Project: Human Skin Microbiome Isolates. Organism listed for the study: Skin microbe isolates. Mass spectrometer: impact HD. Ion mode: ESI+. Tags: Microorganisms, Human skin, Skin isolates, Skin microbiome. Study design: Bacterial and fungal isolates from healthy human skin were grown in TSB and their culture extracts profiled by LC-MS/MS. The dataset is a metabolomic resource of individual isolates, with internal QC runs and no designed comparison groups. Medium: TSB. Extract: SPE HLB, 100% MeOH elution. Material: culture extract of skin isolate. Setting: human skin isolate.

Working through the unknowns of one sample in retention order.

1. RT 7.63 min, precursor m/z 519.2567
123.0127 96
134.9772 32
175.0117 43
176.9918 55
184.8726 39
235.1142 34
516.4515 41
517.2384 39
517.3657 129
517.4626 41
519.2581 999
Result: Ion formula probably C27H34F3N4O3+. A better scan would help confirm this.

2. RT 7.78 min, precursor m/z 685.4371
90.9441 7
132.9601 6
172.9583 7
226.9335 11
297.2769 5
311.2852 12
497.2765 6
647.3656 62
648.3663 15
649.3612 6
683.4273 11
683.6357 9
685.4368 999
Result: Ion formula probably C42H63NaO4P+. Another ion of the same compound would help confirm this.

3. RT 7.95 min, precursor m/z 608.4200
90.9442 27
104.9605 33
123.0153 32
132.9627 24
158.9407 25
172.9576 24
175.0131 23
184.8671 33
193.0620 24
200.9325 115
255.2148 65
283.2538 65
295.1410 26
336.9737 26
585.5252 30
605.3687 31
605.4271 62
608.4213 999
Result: Ion formula probably C31H64NO6P2+. A better scan would help confirm this.

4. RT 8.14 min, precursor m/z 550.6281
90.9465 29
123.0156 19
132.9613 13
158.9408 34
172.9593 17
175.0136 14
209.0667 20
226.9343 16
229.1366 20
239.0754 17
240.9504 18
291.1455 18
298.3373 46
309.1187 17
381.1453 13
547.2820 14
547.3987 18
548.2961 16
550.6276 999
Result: Reads as inorganic or metal-containing ion. A better scan would help confirm this. Confidence 0.76.

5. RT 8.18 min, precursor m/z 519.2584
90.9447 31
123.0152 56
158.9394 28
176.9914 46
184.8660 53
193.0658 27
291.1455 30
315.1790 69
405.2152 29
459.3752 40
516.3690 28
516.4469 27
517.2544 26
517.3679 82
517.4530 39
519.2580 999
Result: Ion formula probably C27H34F3N4O3+. A better scan would help confirm this.

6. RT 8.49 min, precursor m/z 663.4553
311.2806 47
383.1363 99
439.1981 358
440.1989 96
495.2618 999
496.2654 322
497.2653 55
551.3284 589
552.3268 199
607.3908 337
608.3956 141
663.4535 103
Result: The ion is C42H64O4P+. A better scan would help confirm this.

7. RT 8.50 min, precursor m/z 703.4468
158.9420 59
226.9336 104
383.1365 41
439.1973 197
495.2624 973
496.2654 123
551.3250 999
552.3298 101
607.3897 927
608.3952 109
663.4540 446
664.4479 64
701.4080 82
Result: Ion formula probably C42H65NaO5P+. Confidence 0.87.
Annotated peaks: 495.2624: C28H41NaO4P+; 551.3250: C32H49NaO4P+; 663.4540: C42H64O4P+ (HNaO lost)

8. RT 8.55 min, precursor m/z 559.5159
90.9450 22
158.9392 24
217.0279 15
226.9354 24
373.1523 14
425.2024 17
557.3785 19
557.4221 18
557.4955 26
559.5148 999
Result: Reads as inorganic or metal-containing ion. Confidence 0.80.
